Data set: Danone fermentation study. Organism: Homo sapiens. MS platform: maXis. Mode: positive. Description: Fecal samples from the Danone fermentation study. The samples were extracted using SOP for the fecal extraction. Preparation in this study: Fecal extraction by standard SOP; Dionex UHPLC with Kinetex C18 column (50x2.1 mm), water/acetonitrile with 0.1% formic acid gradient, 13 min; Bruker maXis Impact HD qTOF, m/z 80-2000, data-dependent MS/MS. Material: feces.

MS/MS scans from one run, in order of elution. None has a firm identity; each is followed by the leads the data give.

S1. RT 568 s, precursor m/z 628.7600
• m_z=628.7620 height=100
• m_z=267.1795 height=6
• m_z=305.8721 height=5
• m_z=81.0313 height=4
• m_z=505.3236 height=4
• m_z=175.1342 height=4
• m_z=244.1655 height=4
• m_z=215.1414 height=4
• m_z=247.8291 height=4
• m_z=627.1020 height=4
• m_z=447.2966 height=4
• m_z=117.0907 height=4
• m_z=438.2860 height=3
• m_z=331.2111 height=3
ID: Reads as inorganic or metal-containing ion. A better scan would help confirm this. Confidence 0.77.

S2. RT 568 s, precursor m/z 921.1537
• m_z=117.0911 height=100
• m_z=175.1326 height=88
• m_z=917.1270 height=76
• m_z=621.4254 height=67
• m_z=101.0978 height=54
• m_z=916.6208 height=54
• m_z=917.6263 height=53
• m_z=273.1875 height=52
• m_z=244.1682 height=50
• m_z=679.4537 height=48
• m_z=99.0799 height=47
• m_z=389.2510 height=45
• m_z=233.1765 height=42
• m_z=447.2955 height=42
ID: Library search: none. No formula scored well. Low-mass fragments fit 117.0911 C6H13O2+.

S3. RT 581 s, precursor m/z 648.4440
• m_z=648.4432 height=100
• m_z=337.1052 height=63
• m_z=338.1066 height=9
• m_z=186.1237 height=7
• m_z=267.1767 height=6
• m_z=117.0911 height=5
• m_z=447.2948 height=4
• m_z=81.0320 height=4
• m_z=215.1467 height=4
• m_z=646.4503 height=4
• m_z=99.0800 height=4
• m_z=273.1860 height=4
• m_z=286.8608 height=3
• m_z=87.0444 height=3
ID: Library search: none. No formula scored well. Low-mass fragments fit 117.0911 C6H13O2+, 87.0444 C4H7O2+.

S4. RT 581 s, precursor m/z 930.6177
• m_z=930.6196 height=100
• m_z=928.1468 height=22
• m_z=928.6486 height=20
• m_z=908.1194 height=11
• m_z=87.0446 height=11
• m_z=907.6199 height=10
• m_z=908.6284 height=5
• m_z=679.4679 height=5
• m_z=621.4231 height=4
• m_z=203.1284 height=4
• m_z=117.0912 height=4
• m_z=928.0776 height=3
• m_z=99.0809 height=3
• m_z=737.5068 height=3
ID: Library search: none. No formula scored well. Low-mass fragments fit 117.0912 C6H13O2+, 99.0809 C6H11O+, 87.0446 C4H7O2+.

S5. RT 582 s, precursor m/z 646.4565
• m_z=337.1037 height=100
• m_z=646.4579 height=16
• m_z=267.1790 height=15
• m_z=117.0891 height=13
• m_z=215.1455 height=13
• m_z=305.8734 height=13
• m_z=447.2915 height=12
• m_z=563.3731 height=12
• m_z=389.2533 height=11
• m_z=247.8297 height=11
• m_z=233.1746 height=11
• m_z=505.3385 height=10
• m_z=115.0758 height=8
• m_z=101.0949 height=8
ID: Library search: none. No formula scored well. Low-mass fragments fit 115.0758 C6H11O2+.

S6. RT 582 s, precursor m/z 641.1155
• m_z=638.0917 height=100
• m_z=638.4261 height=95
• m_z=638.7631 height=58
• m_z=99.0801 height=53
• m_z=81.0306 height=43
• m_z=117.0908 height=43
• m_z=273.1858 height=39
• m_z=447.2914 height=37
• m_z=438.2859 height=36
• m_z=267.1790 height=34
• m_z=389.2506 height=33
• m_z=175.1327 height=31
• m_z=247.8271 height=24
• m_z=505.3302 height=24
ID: Best ion formula, uncertain: C30H25O16+. A better scan would help confirm this. Some main peaks are unassigned, so the spectrum may be mixed.

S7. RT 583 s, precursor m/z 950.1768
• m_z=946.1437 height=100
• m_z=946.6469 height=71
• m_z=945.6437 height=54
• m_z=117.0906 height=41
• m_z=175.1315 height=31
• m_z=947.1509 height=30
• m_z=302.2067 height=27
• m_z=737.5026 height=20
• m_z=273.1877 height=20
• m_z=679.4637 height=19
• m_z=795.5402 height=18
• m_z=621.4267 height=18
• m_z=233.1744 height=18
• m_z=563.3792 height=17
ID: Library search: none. No formula scored well.

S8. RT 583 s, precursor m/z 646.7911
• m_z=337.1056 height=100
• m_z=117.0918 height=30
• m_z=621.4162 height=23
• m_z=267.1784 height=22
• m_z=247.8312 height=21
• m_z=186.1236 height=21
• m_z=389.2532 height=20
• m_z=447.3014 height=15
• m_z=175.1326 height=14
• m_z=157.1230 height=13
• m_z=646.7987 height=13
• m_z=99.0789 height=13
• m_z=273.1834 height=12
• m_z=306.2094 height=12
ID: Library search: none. No formula scored well. Low-mass fragments fit 157.1230 C9H17O2+, 117.0918 C6H13O2+.

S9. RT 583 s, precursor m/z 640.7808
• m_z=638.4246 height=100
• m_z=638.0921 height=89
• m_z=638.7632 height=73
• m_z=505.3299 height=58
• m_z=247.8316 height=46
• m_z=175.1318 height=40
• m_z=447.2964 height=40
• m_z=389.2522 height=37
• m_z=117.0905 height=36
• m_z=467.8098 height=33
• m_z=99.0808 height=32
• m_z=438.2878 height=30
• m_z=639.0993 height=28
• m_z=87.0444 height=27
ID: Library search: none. No formula scored well. Low-mass fragments fit 99.0808 C6H11O+, 87.0444 C4H7O2+.

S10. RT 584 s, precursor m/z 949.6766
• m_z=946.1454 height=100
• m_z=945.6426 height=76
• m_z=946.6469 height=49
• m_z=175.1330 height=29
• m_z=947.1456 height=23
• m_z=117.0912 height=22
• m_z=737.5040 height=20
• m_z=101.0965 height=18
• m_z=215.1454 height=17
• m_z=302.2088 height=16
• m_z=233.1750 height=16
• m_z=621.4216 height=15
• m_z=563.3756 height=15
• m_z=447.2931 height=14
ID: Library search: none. No formula scored well. Low-mass fragments fit 117.0912 C6H13O2+, 101.0965 C6H13O+.

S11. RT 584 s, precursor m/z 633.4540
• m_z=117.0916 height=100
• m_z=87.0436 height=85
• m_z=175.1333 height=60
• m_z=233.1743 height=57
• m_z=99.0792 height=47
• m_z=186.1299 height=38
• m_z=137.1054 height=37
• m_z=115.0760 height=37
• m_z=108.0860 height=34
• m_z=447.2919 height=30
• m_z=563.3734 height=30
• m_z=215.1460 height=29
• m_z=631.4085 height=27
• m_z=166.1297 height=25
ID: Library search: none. No formula scored well. Low-mass fragments fit 117.0916 C6H13O2+, 115.0760 C6H11O2+, 87.0436 C4H7O2+.

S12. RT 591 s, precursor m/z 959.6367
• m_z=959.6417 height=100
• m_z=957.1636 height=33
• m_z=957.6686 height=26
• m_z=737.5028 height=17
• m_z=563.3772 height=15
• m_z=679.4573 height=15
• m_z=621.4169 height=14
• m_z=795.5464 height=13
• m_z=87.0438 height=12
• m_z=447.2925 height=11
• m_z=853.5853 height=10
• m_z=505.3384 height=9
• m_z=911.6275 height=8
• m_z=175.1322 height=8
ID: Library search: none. No formula scored well. Low-mass fragments fit 87.0438 C4H7O2+.

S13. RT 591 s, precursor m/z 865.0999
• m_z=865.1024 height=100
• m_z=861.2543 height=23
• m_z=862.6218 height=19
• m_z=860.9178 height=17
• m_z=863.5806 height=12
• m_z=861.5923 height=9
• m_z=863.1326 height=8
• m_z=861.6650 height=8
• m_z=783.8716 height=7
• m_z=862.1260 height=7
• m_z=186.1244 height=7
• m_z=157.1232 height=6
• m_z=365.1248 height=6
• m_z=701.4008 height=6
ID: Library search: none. No formula scored well. Low-mass fragments fit 157.1232 C9H17O2+.

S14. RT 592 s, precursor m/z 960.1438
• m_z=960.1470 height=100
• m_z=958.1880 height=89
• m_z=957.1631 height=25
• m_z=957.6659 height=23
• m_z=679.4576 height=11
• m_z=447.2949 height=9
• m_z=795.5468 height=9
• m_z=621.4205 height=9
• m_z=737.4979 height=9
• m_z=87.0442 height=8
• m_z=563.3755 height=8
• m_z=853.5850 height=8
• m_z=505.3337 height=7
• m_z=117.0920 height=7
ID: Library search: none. No formula scored well. Low-mass fragments fit 87.0442 C4H7O2+.

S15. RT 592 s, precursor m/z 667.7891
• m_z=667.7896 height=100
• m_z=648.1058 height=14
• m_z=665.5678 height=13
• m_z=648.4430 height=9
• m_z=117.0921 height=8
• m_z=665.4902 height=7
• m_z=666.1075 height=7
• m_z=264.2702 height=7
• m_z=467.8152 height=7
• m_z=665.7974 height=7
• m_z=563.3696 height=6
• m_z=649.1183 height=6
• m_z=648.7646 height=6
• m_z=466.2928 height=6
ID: Reads as inorganic or metal-containing ion. A better scan would help confirm this. Confidence 0.74.

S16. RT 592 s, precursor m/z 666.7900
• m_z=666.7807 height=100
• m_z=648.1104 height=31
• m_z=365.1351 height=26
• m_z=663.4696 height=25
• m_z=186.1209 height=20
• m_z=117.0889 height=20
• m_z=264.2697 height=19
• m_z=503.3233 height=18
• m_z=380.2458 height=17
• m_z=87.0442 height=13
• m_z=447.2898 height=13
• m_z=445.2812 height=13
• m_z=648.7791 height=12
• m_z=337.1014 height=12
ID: Reads as inorganic or metal-containing ion. A better scan would help confirm this. Confidence 0.78.

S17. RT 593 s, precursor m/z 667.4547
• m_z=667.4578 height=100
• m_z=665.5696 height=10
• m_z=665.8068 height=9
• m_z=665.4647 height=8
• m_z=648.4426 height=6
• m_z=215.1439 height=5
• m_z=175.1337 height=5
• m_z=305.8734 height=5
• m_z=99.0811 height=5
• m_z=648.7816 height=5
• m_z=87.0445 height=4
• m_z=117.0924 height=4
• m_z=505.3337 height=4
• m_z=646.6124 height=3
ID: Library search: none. No formula scored well. Low-mass fragments fit 99.0811 C6H11O+, 87.0445 C4H7O2+.

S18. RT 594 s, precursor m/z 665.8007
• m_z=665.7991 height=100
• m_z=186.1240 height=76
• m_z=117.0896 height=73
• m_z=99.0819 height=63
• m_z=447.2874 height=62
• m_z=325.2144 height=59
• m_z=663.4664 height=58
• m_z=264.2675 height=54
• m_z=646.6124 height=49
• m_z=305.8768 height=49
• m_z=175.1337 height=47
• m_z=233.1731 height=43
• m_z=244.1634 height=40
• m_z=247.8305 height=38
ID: Reads as inorganic or metal-containing ion. A better scan would help confirm this. Confidence 0.78.

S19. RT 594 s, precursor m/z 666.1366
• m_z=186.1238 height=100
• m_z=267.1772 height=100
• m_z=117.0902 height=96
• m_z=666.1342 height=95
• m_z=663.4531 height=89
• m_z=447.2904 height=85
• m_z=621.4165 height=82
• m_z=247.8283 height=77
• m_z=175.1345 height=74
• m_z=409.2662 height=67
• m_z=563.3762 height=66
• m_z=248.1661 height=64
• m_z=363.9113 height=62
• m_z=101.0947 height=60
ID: Reads as inorganic or metal-containing ion. A better scan would help confirm this. Confidence 0.74.

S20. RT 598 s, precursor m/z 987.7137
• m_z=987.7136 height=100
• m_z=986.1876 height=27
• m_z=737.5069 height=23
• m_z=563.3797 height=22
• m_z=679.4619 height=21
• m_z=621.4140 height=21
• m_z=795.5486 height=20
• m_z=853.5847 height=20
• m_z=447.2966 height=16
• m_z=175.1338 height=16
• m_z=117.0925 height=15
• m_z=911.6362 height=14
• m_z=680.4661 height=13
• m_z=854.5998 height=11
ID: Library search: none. No formula scored well.

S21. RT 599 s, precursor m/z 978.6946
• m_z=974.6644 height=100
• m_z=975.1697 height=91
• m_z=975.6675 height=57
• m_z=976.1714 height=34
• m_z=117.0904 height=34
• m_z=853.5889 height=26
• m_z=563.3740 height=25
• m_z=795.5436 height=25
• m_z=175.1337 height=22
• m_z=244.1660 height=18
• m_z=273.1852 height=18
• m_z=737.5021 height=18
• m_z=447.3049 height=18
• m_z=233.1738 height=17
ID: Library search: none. No formula scored well.

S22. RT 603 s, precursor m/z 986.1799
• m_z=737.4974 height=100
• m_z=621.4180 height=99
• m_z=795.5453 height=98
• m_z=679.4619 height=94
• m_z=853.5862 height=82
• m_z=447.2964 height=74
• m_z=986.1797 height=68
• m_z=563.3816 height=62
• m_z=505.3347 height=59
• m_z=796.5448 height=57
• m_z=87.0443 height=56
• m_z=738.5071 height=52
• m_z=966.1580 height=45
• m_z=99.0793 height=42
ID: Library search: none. No formula scored well. Low-mass fragments fit 87.0443 C4H7O2+.

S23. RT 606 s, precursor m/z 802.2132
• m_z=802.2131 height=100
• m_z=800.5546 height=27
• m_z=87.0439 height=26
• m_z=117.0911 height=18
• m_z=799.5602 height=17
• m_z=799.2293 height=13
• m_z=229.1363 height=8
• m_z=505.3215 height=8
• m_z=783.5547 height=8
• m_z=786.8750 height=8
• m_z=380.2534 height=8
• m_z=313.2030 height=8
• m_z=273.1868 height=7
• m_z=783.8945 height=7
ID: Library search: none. No formula scored well. Low-mass fragments fit 117.0911 C6H13O2+, 87.0439 C4H7O2+.

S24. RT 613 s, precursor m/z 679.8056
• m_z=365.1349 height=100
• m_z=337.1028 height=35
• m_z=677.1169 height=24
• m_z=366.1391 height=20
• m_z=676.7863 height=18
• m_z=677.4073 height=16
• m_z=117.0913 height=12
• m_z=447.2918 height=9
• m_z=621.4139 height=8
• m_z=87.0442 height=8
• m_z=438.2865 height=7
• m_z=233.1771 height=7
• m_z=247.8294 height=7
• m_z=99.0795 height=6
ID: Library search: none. No formula scored well. Low-mass fragments fit 117.0913 C6H13O2+, 87.0442 C4H7O2+.

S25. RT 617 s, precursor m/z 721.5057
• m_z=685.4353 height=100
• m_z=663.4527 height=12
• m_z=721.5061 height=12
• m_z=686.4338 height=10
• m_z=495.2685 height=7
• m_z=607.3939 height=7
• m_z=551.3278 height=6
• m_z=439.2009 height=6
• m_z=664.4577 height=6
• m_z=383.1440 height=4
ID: Best ion formula, uncertain: C44H70N2O4P+. Another ion of the same compound would help confirm this. Some main peaks are unassigned, so the spectrum may be mixed.

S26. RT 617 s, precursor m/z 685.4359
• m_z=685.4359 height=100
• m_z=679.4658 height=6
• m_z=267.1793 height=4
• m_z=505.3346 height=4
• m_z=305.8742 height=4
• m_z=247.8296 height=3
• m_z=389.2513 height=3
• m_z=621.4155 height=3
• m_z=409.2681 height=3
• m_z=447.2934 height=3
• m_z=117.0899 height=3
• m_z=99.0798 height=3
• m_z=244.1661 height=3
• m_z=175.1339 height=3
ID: Best ion formula, uncertain: C42H63NaO4P+. Another ion of the same compound would help confirm this.

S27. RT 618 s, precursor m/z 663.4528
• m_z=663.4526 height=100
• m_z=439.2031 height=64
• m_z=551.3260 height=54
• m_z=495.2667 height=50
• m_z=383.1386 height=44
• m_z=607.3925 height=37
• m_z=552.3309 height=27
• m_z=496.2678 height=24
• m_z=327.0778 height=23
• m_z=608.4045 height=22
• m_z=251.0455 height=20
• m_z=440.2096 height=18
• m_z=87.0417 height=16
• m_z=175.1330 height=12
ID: [M+H]+ of C42H63O4P, probably Tris(2,4-di-tert-butylphenyl)phosphate, CC(C)(C)c1ccc(OP(=O)(Oc2ccc(C(C)(C)C)cc2C(C)(C)C)Oc2ccc(C(C)(C)C)cc2C(C)(C)C)c(C(C)(C)C)c1.

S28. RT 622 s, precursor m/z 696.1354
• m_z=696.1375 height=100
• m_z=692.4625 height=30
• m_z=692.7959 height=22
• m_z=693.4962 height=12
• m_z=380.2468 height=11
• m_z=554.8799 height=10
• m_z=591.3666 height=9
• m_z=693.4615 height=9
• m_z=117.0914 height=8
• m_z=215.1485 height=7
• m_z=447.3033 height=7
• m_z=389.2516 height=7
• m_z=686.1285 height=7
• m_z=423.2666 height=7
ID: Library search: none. No formula scored well. Low-mass fragments fit 117.0914 C6H13O2+.

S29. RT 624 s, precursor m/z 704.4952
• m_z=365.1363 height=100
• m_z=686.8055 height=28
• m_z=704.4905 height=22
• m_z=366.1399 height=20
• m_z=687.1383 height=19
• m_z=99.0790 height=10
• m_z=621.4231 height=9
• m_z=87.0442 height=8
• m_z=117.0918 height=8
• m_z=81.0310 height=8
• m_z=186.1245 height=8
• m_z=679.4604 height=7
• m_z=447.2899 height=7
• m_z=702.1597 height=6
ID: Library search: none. No formula scored well. Low-mass fragments fit 117.0918 C6H13O2+, 87.0442 C4H7O2+.
